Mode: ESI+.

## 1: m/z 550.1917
m/z 119.0506 relInt 11; m/z 175.0388 relInt 34 ion C10H7O3+; m/z 177.0544 relInt 23 ion C10H9O3+; m/z 205.0477 relInt 51; m/z 206.0530 relInt 8; m/z 207.0656 relInt 100 ion C11H11O4+; m/z 208.0704 relInt 23; m/z 306.0942 relInt 8; m/z 313.0703 relInt 12 ion C17H13O6+; m/z 343.0823 relInt 26; m/z 353.1093 relInt 7; m/z 355.1166 relInt 13 ion C20H19O6+ (loss of C6H13NO6); m/z 385.1296 relInt 11 ion C24H19NO4+•; m/z 391.1054 relInt 11
ID: Ion C26H32NO12+, likely [M+H]+ of C26H31NO12; structure open. Confidence 0.88. Observed at 160 s.
Chance of each structure for C26H31NO12 [M+H]+: COc1cc(C(O)C(CO)Oc2c(OC)cc(C=CC(=O)NC(CCC(=O)O)C(=O)O)cc2OC)ccc1O (in silico) (15%); not listed (85%)

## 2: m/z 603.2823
m/z 118.0640 relInt 15; m/z 120.0807 relInt 57 ion C8H10N+; m/z 146.0601 relInt 51 ion C9H8NO+; m/z 147.0925 relInt 23 ion C9H11N2+; m/z 204.1390 relInt 20 ion C13H18NO+; m/z 293.1283 relInt 36 ion C18H17N2O2+; m/z 301.0710 relInt 18; m/z 309.1225 relInt 14 ion C18H17N2O3+; m/z 339.1361 relInt 17 ion C22H17N3O+•; m/z 345.2427 relInt 26 ion C22H33O3+; m/z 349.1398 relInt 14 ion C17H21N2O6+; m/z 474.2036 relInt 64; m/z 475.2078 relInt 24; m/z 603.2828 relInt 100
ID: Ion C33H39N4O7+, likely [M+H]+ of C33H38N4O7; structure open. Confidence 0.82. Observed at 163 s.

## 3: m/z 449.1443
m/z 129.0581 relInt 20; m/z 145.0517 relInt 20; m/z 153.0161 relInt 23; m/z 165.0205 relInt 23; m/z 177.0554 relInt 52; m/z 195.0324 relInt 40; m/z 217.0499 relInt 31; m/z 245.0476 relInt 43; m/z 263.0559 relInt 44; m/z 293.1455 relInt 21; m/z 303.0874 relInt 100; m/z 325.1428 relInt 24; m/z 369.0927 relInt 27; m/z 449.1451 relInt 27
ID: Ion C22H25O10+, likely [M+H]+ of C22H24O10; structure open. Observed at 163 s.

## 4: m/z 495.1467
m/z 177.0547 relInt 6 ion C10H9O3+; m/z 207.0646 relInt 4 ion C11H11O4+; m/z 251.0686 relInt 4 ion C14H12NaO3+; m/z 265.0841 relInt 12 ion C15H14NaO3+; m/z 266.0860 relInt 3; m/z 267.1035 relInt 3; m/z 349.0944 relInt 2; m/z 391.1077 relInt 2; m/z 409.1096 relInt 48 ion C17H22NaO10+ (loss of C4H6O2); m/z 410.1152 relInt 12; m/z 411.1127 relInt 3; m/z 453.2090 relInt 2; m/z 495.1472 relInt 100 ion C21H28NaO12+ (precursor)
ID: [M+Na]+ of C21H28O12; a weak lead is COc1cc(C=CC(=O)OCC2OC(OC(C)(C)C(=O)O)C(O)C(O)C2O)cc(OC)c1O or something close to it. Confidence 0.58. Observed at 166 s.
Chance of each structure for C21H28O12 [M+Na]+: COc1cc(C=CC(=O)OCC2OC(OC(C)(C)C(=O)O)C(O)C(O)C2O)cc(OC)c1O (58%); not listed (42%)

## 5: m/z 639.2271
m/z 137.0582 relInt 3; m/z 174.0672 relInt 6; m/z 175.0411 relInt 3; m/z 189.0902 relInt 15 ion C12H13O2+; m/z 201.0901 relInt 7 ion C13H13O2+; m/z 203.1080 relInt 3; m/z 207.0658 relInt 7 ion C11H11O4+; m/z 219.1016 relInt 100 ion C13H15O3+; m/z 220.1048 relInt 13; m/z 237.1128 relInt 14 ion C13H17O4+; m/z 316.0599 relInt 10; m/z 331.0822 relInt 20; m/z 332.0844 relInt 5; m/z 493.1364 relInt 6
ID: Ion C30H39O15+, likely [M+H]+ of C30H38O15; structure open. Confidence 0.81. Observed at 173 s.

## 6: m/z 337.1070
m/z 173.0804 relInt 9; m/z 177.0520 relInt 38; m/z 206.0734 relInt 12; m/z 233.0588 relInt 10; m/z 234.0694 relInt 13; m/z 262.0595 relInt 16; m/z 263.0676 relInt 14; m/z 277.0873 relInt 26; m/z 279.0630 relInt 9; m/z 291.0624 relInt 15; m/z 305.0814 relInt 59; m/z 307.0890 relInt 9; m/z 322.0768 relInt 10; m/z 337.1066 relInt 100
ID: Ion C20H17O5+, likely [M+H]+ of C20H16O5; structure open. Observed at 174 s.

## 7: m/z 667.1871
m/z 175.0395 relInt 9 ion C10H7O3+; m/z 177.0537 relInt 20 ion C10H9O3+; m/z 201.0539 relInt 23 ion C12H9O3+; m/z 207.0653 relInt 16 ion C11H11O4+; m/z 243.1744 relInt 8 ion C17H23O+; m/z 300.0621 relInt 8; m/z 328.0562 relInt 13; m/z 337.1020 relInt 11; m/z 345.2417 relInt 16; m/z 346.0664 relInt 13; m/z 355.1177 relInt 27 ion C20H19O6+; m/z 361.0921 relInt 100 ion C18H17O8+; m/z 362.0975 relInt 14; m/z 667.1929 relInt 10 ion C30H35O17+ (precursor)
ID: Ion C30H35O17+, likely [M+H]+ of C30H34O17; structure open. Likely class: Flavonoids. Confidence 0.74. Observed at 175 s.
Chance of each structure for C30H34O17 [M+H]+: COc1cc(-c2cc(=O)c3c(O)c(OC)c(OC(=O)CC(C)(O)CC(=O)O)c(OC)c3o2)ccc1OC1OC(CO)C(O)C(O)C1O (8%); Sudachiin B, COc1cc(-c2cc(=O)c3c(O)c(OC)c(O)c(OC)c3o2)ccc1OC1OC(COC(=O)CC(C)(O)COC=O)C(O)C(O)C1O (3%); Sudachiin C, COc1cc(-c2cc(=O)c3c(O)c(OC)c(OC4OC(COC(=O)CC(C)(O)COC=O)C(O)C(O)C4O)c(OC)c3o2)ccc1O (3%); not listed (86%)

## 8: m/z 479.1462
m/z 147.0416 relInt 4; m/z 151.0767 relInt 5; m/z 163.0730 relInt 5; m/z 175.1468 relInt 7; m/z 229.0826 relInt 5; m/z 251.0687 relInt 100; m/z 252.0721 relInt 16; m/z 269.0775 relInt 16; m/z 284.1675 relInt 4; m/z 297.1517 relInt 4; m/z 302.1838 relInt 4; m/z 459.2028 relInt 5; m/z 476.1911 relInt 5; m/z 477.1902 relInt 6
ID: Tentative composition C28H24NaO6+. A better scan would help confirm this. Observed at 175 s.

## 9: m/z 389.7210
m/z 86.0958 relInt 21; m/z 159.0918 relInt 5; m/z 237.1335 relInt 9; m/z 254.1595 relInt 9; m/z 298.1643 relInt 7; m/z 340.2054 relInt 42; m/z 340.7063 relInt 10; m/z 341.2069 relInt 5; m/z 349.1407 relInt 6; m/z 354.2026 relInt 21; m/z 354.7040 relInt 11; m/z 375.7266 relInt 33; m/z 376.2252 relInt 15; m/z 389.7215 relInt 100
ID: Fragments with one fitting formula: 159.0918 C10H11N2+, 86.0958 C5H12N+. Formula: undetermined. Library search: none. Observed at 177 s.

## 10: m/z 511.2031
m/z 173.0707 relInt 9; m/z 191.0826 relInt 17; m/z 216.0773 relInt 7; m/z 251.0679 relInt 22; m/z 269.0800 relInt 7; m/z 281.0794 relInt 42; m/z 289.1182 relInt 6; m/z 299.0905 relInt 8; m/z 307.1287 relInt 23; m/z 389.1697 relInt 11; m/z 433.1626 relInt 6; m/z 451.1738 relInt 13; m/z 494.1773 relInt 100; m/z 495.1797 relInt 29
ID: Precursor loses NH3 to 494.1773. Formula: undetermined. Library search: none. Observed at 182 s.

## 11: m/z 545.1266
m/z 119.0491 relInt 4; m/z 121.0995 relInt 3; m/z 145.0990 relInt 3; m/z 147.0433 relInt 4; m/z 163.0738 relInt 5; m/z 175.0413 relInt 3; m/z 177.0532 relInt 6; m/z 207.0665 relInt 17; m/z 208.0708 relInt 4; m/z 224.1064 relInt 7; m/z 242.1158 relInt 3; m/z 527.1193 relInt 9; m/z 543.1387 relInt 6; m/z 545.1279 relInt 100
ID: The ion is C24H26NaO13+. This ion alone may not settle the call. Observed at 182 s.

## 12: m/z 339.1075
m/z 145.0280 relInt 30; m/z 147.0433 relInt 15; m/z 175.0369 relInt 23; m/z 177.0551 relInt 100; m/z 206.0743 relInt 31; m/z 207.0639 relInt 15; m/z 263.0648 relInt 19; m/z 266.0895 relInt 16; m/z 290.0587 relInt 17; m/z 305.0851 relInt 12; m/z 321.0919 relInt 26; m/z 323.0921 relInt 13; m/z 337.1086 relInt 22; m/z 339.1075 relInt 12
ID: The ion is C16H19O8+. Observed at 183 s.

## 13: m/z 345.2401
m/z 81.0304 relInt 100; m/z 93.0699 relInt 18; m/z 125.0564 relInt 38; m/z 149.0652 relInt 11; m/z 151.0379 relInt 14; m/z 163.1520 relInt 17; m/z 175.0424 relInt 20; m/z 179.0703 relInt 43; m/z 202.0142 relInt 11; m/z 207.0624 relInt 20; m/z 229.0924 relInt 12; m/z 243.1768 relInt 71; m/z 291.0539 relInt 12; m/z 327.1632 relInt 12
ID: Tentative composition C20H34NaO3+. Observed at 183 s.

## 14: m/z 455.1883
m/z 229.0859 relInt 18 ion C14H13O3+; m/z 230.0897 relInt 3; m/z 309.1298 relInt 2 ion C14H22NaO6+ (loss of C6H10O4); m/z 351.1408 relInt 3 ion C16H24NaO7+ (loss of C4H8O3); m/z 369.1517 relInt 42 ion C16H26NaO8+ (loss of C4H6O2); m/z 370.1541 relInt 8; m/z 371.1579 relInt 1; m/z 455.1891 relInt 100 ion C20H32NaO10+ (precursor)
ID: Ion C20H32NaO10+, likely [M+Na]+ of C20H32O10; structure open. Confidence 0.85. Observed at 185 s.

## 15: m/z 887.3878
m/z 351.1409 relInt 3; m/z 369.1516 relInt 43 ion C16H26NaO8+; m/z 370.1554 relInt 7; m/z 455.1889 relInt 100 ion C20H32NaO10+; m/z 456.1922 relInt 22; m/z 457.1965 relInt 4
ID: Tentative composition C40H64NaO20+. Confidence 0.57. Observed at 185 s.

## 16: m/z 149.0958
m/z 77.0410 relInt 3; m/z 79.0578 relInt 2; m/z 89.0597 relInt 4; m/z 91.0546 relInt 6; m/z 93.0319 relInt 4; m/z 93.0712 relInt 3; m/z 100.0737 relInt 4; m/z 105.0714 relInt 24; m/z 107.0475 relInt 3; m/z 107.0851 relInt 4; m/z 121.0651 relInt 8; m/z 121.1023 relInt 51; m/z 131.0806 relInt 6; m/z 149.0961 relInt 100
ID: The ion is C10H13O+. A better scan would help confirm this. Observed at 185 s.

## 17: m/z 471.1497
m/z 149.0587 relInt 23 ion C9H9O2+; m/z 155.0698 relInt 19 ion C8H11O3+; m/z 167.0692 relInt 31 ion C9H11O3+; m/z 175.0385 relInt 27 ion C10H7O3+; m/z 177.0543 relInt 62 ion C10H9O3+; m/z 205.0493 relInt 44 ion C11H9O4+; m/z 207.0660 relInt 44; m/z 223.0587 relInt 74; m/z 229.0857 relInt 100 ion C14H13O3+; m/z 245.1178 relInt 21 ion C15H17O3+; m/z 367.1006 relInt 16; m/z 383.1326 relInt 22 ion C18H23O9+ (loss of C3H4O3); m/z 469.1688 relInt 30; m/z 471.1520 relInt 82 ion C21H27O12+ (precursor)
ID: Ion C21H27O12+, likely [M+H]+ of C21H26O12; structure open. Confidence 0.77. Observed at 187 s.
Chance of each structure for C21H26O12 [M+H]+: COc1cc(C=CC(=O)OCC2OC(OC3COC(=O)C3)C(O)C(O)C2O)cc(OC)c1O (in silico) (13%); not listed (87%)

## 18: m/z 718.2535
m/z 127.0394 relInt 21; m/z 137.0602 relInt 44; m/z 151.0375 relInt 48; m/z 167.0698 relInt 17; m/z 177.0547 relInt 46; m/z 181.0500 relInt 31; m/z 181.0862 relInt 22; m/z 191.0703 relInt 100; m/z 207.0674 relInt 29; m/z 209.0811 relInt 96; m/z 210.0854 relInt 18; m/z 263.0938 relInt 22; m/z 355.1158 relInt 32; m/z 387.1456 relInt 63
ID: Fragments with one fitting formula: 127.0394 C6H7O3+. Formula: undetermined. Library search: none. Observed at 191 s.

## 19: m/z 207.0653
m/z 91.0536 relInt 5 ion C7H7+ (loss of C4H4O4); m/z 103.0930 relInt 2; m/z 119.0485 relInt 19 ion C8H7O+ (loss of C3H4O3); m/z 132.0188 relInt 4; m/z 134.0384 relInt 2; m/z 134.1070 relInt 2; m/z 147.0429 relInt 19 ion C9H7O2+ (loss of C2H4O2); m/z 148.0461 relInt 3; m/z 149.0285 relInt 3; m/z 149.0572 relInt 4; m/z 175.0393 relInt 47 ion C10H7O3+ (loss of CH4O); m/z 179.0690 relInt 3; m/z 188.9248 relInt 2; m/z 207.0659 relInt 100 ion C11H11O4+ (precursor)
ID: Tentatively Sinapic acid, COc1cc(C=CC(=O)O)cc(OC)c1O (C11H12O5, [M+H-H2O]+). A better scan would help confirm this. Confidence 0.55. Observed at 192 s.
Chance of each structure for C11H12O5 [M+H-H2O]+: Sinapic acid, COc1cc(C=CC(=O)O)cc(OC)c1O (55%); not listed (45%)

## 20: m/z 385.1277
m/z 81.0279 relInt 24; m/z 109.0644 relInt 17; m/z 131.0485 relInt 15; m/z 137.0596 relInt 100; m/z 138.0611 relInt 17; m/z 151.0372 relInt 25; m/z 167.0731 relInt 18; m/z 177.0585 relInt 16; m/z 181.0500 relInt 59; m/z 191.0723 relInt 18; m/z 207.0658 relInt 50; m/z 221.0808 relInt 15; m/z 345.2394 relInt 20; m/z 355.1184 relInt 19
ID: Tentative composition C21H21O7+. Observed at 194 s.

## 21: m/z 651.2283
m/z 137.0596 relInt 100 ion C8H9O2+; m/z 167.0696 relInt 21 ion C9H11O3+; m/z 177.0547 relInt 20 ion C10H9O3+; m/z 201.0538 relInt 12 ion C12H9O3+; m/z 205.0499 relInt 16 ion C11H9O4+; m/z 207.0650 relInt 21 ion C11H11O4+; m/z 223.0602 relInt 13 ion C11H11O5+; m/z 231.0646 relInt 10 ion C13H11O4+; m/z 332.0549 relInt 9; m/z 347.0768 relInt 36 ion C17H15O8+; m/z 385.1289 relInt 52 ion C21H21O7+; m/z 386.1336 relInt 17; m/z 471.1512 relInt 49; m/z 472.1526 relInt 14
ID: Tentative composition C31H39O15+. Confidence 0.60. Observed at 196 s.
Chance of each structure for C31H38O15 [M+H]+: COc1cc(C2Oc3c(OC)cc(C=CC(=O)OCC4OC(OC(C)(C)C(=O)O)C(O)C(O)C4O)cc3C2CO)cc(OC)c1O (in silico) (10%); not listed (90%)

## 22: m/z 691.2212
m/z 137.0608 relInt 14; m/z 147.0423 relInt 16 ion C7H8NaO2+; m/z 151.0401 relInt 14; m/z 175.0388 relInt 20 ion C10H7O3+; m/z 177.0596 relInt 16; m/z 191.0713 relInt 17; m/z 207.0655 relInt 39 ion C11H11O4+; m/z 263.0933 relInt 18; m/z 387.1418 relInt 17 ion C19H24NaO7+; m/z 408.1034 relInt 15; m/z 587.1736 relInt 19; m/z 605.1830 relInt 83 ion C27H34NaO14+ (loss of C4H6O2); m/z 606.1883 relInt 17; m/z 691.2228 relInt 100 ion C31H40NaO16+ (precursor)
ID: Ion C31H40NaO16+, likely [M+Na]+ of C31H40O16; structure open. Confidence 0.78. Observed at 196 s.

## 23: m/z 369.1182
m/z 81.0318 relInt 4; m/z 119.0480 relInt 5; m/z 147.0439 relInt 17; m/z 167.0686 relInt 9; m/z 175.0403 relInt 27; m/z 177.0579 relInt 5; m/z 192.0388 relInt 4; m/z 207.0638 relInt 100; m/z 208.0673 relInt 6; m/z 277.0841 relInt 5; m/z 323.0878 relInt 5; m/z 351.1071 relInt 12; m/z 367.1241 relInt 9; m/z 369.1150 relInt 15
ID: The ion is C17H21O9+. A better scan would help confirm this. Observed at 197 s.

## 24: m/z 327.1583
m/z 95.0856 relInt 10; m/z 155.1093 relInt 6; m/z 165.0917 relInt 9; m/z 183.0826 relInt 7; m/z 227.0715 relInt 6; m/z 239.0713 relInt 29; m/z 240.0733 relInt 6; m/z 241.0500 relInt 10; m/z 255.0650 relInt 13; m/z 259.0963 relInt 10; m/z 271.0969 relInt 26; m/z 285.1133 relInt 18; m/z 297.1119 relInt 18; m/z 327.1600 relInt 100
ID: Ion C20H23O4+, likely [M+H]+ of C20H22O4; structure open. Observed at 198 s.

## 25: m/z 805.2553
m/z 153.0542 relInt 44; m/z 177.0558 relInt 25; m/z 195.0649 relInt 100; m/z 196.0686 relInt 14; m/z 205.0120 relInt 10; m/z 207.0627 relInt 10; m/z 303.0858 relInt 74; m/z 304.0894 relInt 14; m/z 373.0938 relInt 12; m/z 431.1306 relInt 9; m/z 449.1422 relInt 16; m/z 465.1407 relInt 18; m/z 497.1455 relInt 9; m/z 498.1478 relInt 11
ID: Fragments with one fitting formula: 153.0542 C8H9O3+. Formula: undetermined. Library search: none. Observed at 200 s.

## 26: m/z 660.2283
m/z 145.0269 relInt 22; m/z 147.0426 relInt 8; m/z 175.0384 relInt 27 ion C10H7O3+; m/z 177.0544 relInt 100 ion C10H9O3+; m/z 178.0566 relInt 9; m/z 195.0704 relInt 7; m/z 207.0649 relInt 86 ion C11H11O4+; m/z 208.0699 relInt 9; m/z 292.1179 relInt 50 ion C15H18NO5+; m/z 293.1204 relInt 9; m/z 351.1035 relInt 6; m/z 369.1107 relInt 9; m/z 657.3470 relInt 5; m/z 660.2309 relInt 14 ion C32H38NO14+ (precursor)
ID: Ion C32H38NO14+, likely [M+H]+ of C32H37NO14; structure open. Confidence 0.75. Observed at 201 s.

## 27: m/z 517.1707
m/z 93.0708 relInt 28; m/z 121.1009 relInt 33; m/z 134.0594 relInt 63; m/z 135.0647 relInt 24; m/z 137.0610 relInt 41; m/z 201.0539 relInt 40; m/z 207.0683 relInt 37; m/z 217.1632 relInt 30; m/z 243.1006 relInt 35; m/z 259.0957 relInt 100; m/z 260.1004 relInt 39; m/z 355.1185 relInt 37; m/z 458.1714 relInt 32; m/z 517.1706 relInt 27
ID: The ion is C26H29O11+. A better scan would help confirm this. Observed at 201 s.

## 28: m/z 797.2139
m/z 85.0272 relInt 31; m/z 127.0383 relInt 64 ion C6H7O3+; m/z 145.0527 relInt 37; m/z 147.0434 relInt 18 ion C9H7O2+; m/z 175.0395 relInt 45 ion C10H7O3+; m/z 177.0543 relInt 26 ion C10H9O3+; m/z 187.0595 relInt 18 ion C8H11O5+; m/z 205.0510 relInt 21; m/z 207.0638 relInt 43; m/z 271.0848 relInt 20; m/z 281.0744 relInt 18; m/z 347.0769 relInt 100 ion C17H15O8+; m/z 348.0778 relInt 19; m/z 433.1316 relInt 28
ID: Tentative composition C35H41O21+. Confidence 0.84. Observed at 202 s.

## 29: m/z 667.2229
m/z 147.0445 relInt 33 ion C9H7O2+; m/z 151.0397 relInt 48 ion C8H7O3+; m/z 175.0391 relInt 30 ion C10H7O3+; m/z 177.0541 relInt 64 ion C10H9O3+; m/z 205.0497 relInt 100 ion C11H9O4+; m/z 207.0655 relInt 54 ion C11H11O4+; m/z 343.1634 relInt 38; m/z 345.2407 relInt 52; m/z 361.0934 relInt 54; m/z 369.0971 relInt 31 ion C20H17O7+; m/z 383.1109 relInt 36 ion C21H19O7+; m/z 401.1242 relInt 69 ion C21H21O8+; m/z 402.1219 relInt 24; m/z 563.1756 relInt 40 ion C27H31O13+ (loss of C4H8O3)
ID: Ion C31H39O16+, likely [M+H]+ of C31H38O16; structure open. Confidence 0.76. Observed at 204 s.

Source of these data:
Organism: Citrus sinensis
Mass spectrometer: maXis 4G
Preparation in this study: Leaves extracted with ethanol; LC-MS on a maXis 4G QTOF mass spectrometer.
Material: leaf
Method: maXis 4G LC-MS
Extract: ethanol
Dataset: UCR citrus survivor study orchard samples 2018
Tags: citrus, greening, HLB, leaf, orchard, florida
